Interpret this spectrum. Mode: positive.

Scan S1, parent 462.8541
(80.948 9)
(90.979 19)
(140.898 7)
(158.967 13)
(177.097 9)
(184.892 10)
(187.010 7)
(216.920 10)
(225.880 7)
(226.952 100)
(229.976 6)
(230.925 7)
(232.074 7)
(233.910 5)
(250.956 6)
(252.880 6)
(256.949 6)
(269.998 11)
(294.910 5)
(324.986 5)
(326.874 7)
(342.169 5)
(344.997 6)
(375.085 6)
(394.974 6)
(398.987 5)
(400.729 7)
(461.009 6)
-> Likely inorganic or metal-containing ion. This scan alone may not settle the call. Estimated probability 0.69. It comes off at 13.0 min.

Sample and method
Organism or sample type: Mus musculus
Instrument: maXis
Data set: CalTech murine model autism study
